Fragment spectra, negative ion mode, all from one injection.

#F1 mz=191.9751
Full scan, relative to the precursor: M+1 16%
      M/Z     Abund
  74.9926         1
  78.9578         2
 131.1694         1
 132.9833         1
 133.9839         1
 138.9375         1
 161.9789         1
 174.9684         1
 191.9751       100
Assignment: Reads as inorganic or metal-containing ion. (p = 0.80). Elutes at 12.7 min. CE 35.

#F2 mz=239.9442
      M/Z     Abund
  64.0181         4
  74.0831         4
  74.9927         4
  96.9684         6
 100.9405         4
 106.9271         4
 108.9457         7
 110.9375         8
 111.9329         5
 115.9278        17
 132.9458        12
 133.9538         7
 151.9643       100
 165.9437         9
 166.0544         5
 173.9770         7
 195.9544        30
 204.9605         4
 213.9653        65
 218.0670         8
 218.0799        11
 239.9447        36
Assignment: Reads as inorganic or metal-containing ion. (p = 0.65). Elutes at 12.8 min. CE 35.

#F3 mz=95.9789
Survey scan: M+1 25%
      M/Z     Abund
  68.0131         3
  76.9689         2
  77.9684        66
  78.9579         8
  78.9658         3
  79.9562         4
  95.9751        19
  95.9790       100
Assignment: Reads as inorganic or metal-containing ion. (p = 0.80). Elutes at 12.8 min. CE 35.

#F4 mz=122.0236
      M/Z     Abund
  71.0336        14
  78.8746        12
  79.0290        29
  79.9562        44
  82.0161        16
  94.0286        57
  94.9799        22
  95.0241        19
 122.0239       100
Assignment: Mass differences fit CO to 94.0286. Likely formula C6H5NO2 ([M-H]-, ion C6H4NO2-). Elutes at 12.9 min. CE 35.

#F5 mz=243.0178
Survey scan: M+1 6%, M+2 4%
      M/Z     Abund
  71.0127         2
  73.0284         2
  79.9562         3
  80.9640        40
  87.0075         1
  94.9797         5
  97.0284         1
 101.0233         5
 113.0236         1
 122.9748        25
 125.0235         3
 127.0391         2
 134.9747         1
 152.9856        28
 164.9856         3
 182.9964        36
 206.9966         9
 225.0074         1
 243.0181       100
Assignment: Mass differences fit C6H10O5 to 80.9640. Small ions: 125.0235 C6H5O3-, 101.0233 C4H5O3-, 73.0284 C3H5O2-, 71.0127 C3H3O2-. No formula scored well. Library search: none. Elutes at 12.9 min. CE 35.

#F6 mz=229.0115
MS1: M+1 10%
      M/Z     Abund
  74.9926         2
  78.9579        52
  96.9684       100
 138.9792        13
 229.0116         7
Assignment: Mass differences fit C5H8O4 to 96.9684. Tentatively Ribose-5-phosphate, O=CC(O)C(O)C(O)COP(=O)(O)O (C5H11O8P, [M-H]-). (p = 0.59). Elutes at 13.2 min. CE 35.
Structure candidates for C5H11O8P [M-H]-, most likely first: Ribose-5-phosphate, O=CC(O)C(O)C(O)COP(=O)(O)O, p=0.59; Ribose 5-phosphate, O=P(O)(O)OCC1OC(O)C(O)C1O, p=0.08; something else, p=0.33

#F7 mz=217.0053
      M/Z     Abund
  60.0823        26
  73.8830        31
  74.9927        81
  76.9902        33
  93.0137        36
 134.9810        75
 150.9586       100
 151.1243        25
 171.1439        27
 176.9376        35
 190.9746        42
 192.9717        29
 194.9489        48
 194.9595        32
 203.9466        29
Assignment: Reads as inorganic or metal-containing ion. (p = 0.65). Elutes at 13.3 min. CE 35.

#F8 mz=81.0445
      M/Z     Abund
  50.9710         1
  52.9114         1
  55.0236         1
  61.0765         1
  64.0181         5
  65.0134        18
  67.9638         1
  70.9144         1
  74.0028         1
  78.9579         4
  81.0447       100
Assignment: Mass differences fit NH3 to 64.0181. Small ions: 64.0181 C4H2N-. No formula scored well. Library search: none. Elutes at 13.3 min. CE 35.

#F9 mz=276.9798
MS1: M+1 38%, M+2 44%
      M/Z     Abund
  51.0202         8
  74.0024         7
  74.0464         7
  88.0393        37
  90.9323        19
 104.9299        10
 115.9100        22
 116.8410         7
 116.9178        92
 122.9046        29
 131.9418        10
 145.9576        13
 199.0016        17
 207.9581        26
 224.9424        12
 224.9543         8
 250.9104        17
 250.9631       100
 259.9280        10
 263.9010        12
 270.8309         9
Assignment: Reads as inorganic or metal-containing ion. (p = 0.65). Elutes at 13.6 min. CE 35.

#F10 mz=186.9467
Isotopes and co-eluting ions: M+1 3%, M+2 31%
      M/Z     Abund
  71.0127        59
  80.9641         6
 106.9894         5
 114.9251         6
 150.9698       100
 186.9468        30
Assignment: Reads as inorganic or metal-containing ion. (p = 0.80). Elutes at 13.6 min. CE 35.

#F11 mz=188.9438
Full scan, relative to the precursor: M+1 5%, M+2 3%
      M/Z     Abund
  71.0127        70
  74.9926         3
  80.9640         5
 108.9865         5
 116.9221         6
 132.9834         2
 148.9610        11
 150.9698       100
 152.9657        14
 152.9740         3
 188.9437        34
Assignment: Reads as inorganic or metal-containing ion. (p = 0.80). Elutes at 13.7 min. CE 35.

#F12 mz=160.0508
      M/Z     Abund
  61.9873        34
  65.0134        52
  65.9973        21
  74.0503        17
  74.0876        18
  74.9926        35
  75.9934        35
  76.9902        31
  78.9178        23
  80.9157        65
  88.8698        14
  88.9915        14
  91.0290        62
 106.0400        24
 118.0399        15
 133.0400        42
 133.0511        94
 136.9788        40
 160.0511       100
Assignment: Mass differences fit C2H2O to 118.0399, C3H2O3 to 74.0503. Small ions: 118.0399 C6H4N3-, 106.0400 C5H4N3-, 91.0290 C5H3N2-. No formula scored well. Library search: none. Elutes at 13.7 min. CE 35.

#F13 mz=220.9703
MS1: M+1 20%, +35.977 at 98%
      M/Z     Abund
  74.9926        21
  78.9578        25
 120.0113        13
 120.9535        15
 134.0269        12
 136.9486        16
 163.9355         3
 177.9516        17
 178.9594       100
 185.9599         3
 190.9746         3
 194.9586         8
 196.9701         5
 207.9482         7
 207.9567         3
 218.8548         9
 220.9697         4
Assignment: Reads as inorganic or metal-containing ion. (p = 0.65). Elutes at 14.0 min. CE 35.

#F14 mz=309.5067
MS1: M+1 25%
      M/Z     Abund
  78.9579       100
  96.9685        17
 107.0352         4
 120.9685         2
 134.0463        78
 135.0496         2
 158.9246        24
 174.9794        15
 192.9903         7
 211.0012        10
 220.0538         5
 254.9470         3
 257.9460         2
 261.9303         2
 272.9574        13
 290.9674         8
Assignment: Reads as inorganic or metal-containing ion. (p = 0.65). Elutes at 14.0 min. CE 35.

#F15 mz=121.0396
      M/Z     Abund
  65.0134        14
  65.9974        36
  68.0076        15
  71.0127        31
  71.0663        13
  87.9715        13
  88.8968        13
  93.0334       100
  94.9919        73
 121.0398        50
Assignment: Likely formula C6H6N2O ([M-H]-, ion C6H5N2O-). The spectrum may be mixed. Elutes at 14.2 min. CE 35.

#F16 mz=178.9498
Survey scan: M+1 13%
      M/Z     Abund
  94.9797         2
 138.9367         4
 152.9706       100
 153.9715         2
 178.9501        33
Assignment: Reads as inorganic or metal-containing ion. (p = 0.65). Elutes at 14.2 min. CE 35.

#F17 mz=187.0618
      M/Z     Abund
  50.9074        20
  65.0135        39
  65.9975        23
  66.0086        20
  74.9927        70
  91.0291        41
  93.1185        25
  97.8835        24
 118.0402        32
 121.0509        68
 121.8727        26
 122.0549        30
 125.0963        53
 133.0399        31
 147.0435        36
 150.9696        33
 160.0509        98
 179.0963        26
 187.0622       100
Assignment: Small ions: 121.0509 C5H5N4-, 118.0402 C6H4N3-, 91.0291 C5H3N2-. No formula scored well. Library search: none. Elutes at 14.2 min. CE 35.

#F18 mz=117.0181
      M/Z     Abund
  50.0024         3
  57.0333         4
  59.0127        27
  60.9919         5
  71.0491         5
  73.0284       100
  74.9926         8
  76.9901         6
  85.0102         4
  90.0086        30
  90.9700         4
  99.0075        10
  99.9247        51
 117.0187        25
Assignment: Mass differences fit CO2 to 73.0284. Likely formula C4H6O4 ([M-H]-, ion C4H5O4-). (p = 0.89) The spectrum may be mixed. Elutes at 14.3 min. CE 35.
Structure candidates for C4H6O4 [M-H]-, most likely first: Succinic acid, O=C(O)CCC(=O)O, p=0.12; 2-(2-hydroxyoxiran-2-yl)acetic acid, O=C(O)CC1(O)CO1, p=0.06; Erythronolactone, O=C1OCC(O)C1O, p=0.06; 3-Methoxy-3-oxopropanoic acid, COC(=O)CC(=O)O, p=0.04; something else, p=0.72

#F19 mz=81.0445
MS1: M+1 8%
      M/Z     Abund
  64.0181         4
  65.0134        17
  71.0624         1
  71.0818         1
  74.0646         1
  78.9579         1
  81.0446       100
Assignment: Mass differences fit NH3 to 64.0181. Small ions: 64.0181 C4H2N-. No formula scored well. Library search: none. Elutes at 14.3 min. CE 35.

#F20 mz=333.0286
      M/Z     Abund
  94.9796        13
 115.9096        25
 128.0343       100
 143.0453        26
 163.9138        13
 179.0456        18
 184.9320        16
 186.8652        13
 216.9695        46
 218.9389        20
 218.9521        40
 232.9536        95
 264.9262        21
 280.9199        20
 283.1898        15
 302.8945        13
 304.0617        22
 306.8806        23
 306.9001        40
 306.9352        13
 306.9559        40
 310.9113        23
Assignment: Reads as inorganic or metal-containing ion. (p = 0.65). Elutes at 14.3 min. CE 35.

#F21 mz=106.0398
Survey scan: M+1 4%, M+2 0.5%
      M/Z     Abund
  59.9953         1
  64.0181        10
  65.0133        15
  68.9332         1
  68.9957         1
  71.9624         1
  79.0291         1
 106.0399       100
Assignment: Small ions: 79.0291 C4H3N2-, 64.0181 C4H2N-. No formula scored well. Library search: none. Elutes at 14.6 min. CE 35.

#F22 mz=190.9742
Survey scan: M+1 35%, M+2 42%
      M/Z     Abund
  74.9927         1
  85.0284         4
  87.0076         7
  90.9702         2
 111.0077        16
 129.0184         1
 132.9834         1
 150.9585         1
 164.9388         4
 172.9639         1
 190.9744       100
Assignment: Mass differences fit HPO3 to 111.0077. Small ions: 111.0077 C5H3O3-, 87.0076 C3H3O3-. No formula scored well. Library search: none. Elutes at 14.6 min. CE 35.

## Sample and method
MS platform: Q Exactive
Run type: standard
Method: HILIC negative mode DDA
Material: standard mix of compounds in water
Sample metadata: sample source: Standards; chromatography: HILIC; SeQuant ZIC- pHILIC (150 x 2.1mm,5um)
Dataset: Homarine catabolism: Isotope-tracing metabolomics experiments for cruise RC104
